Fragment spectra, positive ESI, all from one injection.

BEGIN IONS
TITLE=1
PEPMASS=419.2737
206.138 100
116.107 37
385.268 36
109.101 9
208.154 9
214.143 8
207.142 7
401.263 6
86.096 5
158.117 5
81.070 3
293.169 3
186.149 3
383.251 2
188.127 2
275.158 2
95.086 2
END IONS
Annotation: Main product ions: 206.138 C9H20NO4+, 116.107 C6H14NO+. Likely formula C20H38N2O7 ([M+H]+, ion C20H39N2O7+). Elutes at 450 s.

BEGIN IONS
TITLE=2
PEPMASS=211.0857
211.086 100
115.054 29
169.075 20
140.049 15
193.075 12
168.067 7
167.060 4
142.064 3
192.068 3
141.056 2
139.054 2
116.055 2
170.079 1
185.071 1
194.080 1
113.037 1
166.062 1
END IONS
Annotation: Neutral losses: H2O to 193.075, C2H2O to 169.075. Tentatively 1-acetyl beta carboline, CC(=O)c1nccc2c1[nH]c1ccccc12 or a related isomer (C13H10N2O, [M+H]+). Elutes at 465 s.
Chance of each structure for C13H10N2O [M+H]+: 1-acetyl beta carboline, CC(=O)c1nccc2c1[nH]c1ccccc12: 0.48; 1-(1H-perimidin-2-yl)ethanone, CC(=O)C1=Nc2cccc3cccc(c23)N1: 0.06; 1-(9H-pyrido[3,4-b]indol-4-yl)ethanone, CC(=O)c1cncc2[nH]c3ccccc3c12: 0.03; something else: 0.43

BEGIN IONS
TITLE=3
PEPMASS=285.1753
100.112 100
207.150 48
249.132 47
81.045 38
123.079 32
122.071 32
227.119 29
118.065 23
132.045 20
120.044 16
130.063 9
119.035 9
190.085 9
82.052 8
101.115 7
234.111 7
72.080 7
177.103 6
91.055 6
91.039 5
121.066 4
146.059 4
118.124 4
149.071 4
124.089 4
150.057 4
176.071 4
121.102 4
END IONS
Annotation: Fragments with one fitting formula: 100.112 C6H14N+, 91.055 C7H7+, 81.045 C4H5N2+, 72.080 C4H10N+. No confident formula. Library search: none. Elutes at 451 s.

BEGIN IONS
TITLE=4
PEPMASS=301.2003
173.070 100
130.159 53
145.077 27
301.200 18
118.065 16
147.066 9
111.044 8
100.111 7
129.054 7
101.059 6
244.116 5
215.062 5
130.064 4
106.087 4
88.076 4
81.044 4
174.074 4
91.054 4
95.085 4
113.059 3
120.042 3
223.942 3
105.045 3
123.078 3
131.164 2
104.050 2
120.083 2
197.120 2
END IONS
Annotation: Composition C16H29O5+; not identified further. This ion alone may not settle the call. Much of the strong signal is not assigned to this ion. Elutes at 450 s.

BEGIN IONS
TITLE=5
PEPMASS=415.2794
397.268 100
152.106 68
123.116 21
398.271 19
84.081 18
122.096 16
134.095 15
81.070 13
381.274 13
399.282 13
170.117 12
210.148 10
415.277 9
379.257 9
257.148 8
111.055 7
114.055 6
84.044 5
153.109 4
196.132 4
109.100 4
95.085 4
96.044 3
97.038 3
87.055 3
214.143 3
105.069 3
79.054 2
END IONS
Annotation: Neutral losses: H2O to 397.268. Likely formula C21H38N2O6 ([M+H]+, ion C21H39N2O6+). Elutes at 458 s.
Chance of each structure for C21H38N2O6 [M+H]+: Epopromycin B, CC(C)CCCCCC(=O)NC(CO)C(=O)NC(CC(C)C)C(=O)C1(CO)CO1: 0.31; something else: 0.69

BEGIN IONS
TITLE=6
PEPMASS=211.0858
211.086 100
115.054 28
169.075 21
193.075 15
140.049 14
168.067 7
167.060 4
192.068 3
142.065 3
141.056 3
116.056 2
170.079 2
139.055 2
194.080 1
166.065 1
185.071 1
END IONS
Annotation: Neutral losses: H2O to 193.075, C2H2O to 169.075. Tentatively 1-acetyl beta carboline, CC(=O)c1nccc2c1[nH]c1ccccc12 or a related isomer (C13H10N2O, [M+H]+). Elutes at 461 s.
Chance of each structure for C13H10N2O [M+H]+: 1-acetyl beta carboline, CC(=O)c1nccc2c1[nH]c1ccccc12: 0.48; 1-(1H-perimidin-2-yl)ethanone, CC(=O)C1=Nc2cccc3cccc(c23)N1: 0.06; 1-(9H-pyrido[3,4-b]indol-4-yl)ethanone, CC(=O)c1cncc2[nH]c3ccccc3c12: 0.03; something else: 0.43

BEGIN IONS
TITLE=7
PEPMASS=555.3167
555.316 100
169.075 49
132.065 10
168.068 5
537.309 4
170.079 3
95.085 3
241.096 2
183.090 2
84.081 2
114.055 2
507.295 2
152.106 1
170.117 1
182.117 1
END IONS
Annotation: Fragments with one fitting formula: 132.065 C5H10NO3+, 95.085 C7H11+. Formula candidates: C30H43N4O6+ (score 0.12, explains 97%). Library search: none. Elutes at 454 s.

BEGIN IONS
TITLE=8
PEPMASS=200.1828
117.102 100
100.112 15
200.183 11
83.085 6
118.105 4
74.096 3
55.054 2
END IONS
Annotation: No confident formula. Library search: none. Elutes at 449 s.

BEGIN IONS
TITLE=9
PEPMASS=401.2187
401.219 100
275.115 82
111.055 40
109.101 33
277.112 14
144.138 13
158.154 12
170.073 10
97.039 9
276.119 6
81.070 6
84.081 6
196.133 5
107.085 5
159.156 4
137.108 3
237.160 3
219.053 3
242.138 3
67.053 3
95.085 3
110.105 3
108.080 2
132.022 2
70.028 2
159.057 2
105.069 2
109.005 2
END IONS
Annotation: Fragments with one fitting formula: 111.055 C5H7N2O+, 109.101 C8H13+, 107.085 C8H11+, 97.039 C4H5N2O+, 84.081 C5H10N+, 81.070 C6H9+. Formula candidates: C18H33N4O4S+ (score 0.09, explains 97%). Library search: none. Elutes at 464 s.

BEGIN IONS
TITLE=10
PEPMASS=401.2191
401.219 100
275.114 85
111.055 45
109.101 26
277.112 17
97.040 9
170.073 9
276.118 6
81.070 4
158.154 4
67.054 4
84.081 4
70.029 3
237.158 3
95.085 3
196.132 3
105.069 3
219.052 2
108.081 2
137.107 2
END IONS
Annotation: Fragments with one fitting formula: 111.055 C5H7N2O+, 109.101 C8H13+, 97.040 C4H5N2O+. No confident formula. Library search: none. Elutes at 463 s.

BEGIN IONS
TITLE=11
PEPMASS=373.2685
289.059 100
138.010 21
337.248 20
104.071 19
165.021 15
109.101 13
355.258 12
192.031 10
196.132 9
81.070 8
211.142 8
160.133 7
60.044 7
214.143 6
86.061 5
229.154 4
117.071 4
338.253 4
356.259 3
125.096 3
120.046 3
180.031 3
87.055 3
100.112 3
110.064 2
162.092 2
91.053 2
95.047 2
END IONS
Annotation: Neutral losses: H2O to 355.258, 2 H2O to 337.248. Tentative composition C19H37N2O5+. Elutes at 459 s.

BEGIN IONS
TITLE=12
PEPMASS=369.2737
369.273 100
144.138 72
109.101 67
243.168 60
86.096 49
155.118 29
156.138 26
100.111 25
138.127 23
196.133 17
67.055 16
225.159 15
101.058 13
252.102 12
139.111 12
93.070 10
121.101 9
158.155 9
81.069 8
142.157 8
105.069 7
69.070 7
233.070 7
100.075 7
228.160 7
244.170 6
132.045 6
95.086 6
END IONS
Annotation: Main product ions: 243.168 C12H23N2O3+, 144.138 C8H18NO+, 109.101 C8H13+, 86.096 C5H12N+. Tentative composition C20H37N2O4+. Elutes at 453 s.
Chance of each structure for C20H36N2O4 [M+H]+: CC(C)CC(NC(=O)OC(C)(C)C)C(=O)NC(C=O)CC1CCCCC1: 0.22; CC(C)(C)OC(=O)NC(C(=O)N1CC2(CC1CO)CC2(C)C)C(C)(C)C: 0.05; something else: 0.73

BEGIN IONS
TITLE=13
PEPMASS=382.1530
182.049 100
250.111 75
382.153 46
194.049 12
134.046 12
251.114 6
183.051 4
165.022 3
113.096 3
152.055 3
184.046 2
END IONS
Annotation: Neutral losses: C5H8O4 to 250.111. Likely CSc1nc(NCC=C(C)C)c2ncn(C3OC(CO)C(O)C3O)c2n1 (C16H23N5O4S, [M+H]+). Likely class: Purine nucleosides. Elutes at 449 s.
Chance of each structure for C16H23N5O4S [M+H]+: CSc1nc(NCC=C(C)C)c2ncn(C3OC(CO)C(O)C3O)c2n1: 0.77; something else: 0.23

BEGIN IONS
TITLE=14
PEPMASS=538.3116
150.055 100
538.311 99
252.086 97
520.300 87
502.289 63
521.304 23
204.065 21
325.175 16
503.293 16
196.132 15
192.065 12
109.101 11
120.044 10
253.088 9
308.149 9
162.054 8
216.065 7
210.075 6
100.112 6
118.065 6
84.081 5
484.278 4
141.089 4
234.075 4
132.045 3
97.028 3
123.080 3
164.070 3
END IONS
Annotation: Neutral losses: H2O to 520.300, 2 H2O to 502.289. Fragments with one fitting formula: 118.065 C8H8N+, 109.101 C8H13+, 100.112 C6H14N+, 84.081 C5H10N+. No confident formula. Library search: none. Elutes at 460 s.

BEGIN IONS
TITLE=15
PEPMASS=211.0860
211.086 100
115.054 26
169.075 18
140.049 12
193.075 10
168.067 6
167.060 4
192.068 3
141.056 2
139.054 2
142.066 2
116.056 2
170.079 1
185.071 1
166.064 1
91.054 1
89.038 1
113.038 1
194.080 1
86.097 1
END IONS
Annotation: Neutral losses: H2O to 193.075, C2H2O to 169.075. Tentatively 1-acetyl beta carboline, CC(=O)c1nccc2c1[nH]c1ccccc12 or a related isomer (C13H10N2O, [M+H]+). Elutes at 460 s.
Chance of each structure for C13H10N2O [M+H]+: 1-acetyl beta carboline, CC(=O)c1nccc2c1[nH]c1ccccc12: 0.48; 1-(1H-perimidin-2-yl)ethanone, CC(=O)C1=Nc2cccc3cccc(c23)N1: 0.06; 1-(9H-pyrido[3,4-b]indol-4-yl)ethanone, CC(=O)c1cncc2[nH]c3ccccc3c12: 0.03; something else: 0.43

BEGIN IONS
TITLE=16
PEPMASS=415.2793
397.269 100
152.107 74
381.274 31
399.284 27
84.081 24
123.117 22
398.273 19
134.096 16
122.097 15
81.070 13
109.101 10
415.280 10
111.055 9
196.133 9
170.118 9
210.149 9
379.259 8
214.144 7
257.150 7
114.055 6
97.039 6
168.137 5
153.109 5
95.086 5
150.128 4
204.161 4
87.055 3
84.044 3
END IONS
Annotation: Neutral losses: H2O to 397.269. Peaks explained: 397.269 C21H37N2O5+, 152.107 C9H14NO+, 123.117 C9H15+, 84.081 C5H10N+. Likely formula C21H38N2O6 ([M+H]+, ion C21H39N2O6+). Elutes at 459 s.
Chance of each structure for C21H38N2O6 [M+H]+: Epopromycin B, CC(C)CCCCCC(=O)NC(CO)C(=O)NC(CC(C)C)C(=O)C1(CO)CO1: 0.31; something else: 0.69

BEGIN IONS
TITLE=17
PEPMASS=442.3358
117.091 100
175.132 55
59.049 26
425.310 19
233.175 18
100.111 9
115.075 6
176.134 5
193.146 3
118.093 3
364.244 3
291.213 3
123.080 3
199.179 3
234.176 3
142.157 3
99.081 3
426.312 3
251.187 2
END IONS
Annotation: Neutral losses: NH3 to 425.310. Likely PPG (7), CC(O)COC(C)COC(C)COC(C)COC(C)COC(C)COC(C)CO (C21H44O8, [M+NH4]+). Elutes at 449 s.
Chance of each structure for C21H44O8 [M+NH4]+: PPG (7), CC(O)COC(C)COC(C)COC(C)COC(C)COC(C)COC(C)CO: 0.74; CC(O)COCC(C)OCC(C)OCC(C)OCC(C)OCC(C)OCC(C)O: 0.04; something else: 0.22

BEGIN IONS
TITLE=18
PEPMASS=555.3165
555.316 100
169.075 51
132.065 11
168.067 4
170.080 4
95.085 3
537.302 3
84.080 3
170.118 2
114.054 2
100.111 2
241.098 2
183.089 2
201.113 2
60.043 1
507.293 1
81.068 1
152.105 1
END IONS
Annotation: Fragments with one fitting formula: 132.065 C5H10NO3+, 95.085 C7H11+, 84.080 C5H10N+. Formula candidates: C30H43N4O6+ (score 0.15, explains 94%). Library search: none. Elutes at 452 s.

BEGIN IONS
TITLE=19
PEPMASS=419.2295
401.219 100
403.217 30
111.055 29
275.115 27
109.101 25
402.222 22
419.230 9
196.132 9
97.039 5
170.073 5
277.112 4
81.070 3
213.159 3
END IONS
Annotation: Neutral losses: H2O to 401.219. Fragments with one fitting formula: 111.055 C5H7N2O+, 109.101 C8H13+, 97.039 C4H5N2O+. Formula candidates: C23H32FN2O4+ (score 0.10, explains 90%). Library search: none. Elutes at 463 s.

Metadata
Source: Streptomyces sp. BRA-346
Mass spectrometer: ESI-qQTOF Impact II
Dose: 100 uM
Medium: A1 medium
Treatment: procaine
Title: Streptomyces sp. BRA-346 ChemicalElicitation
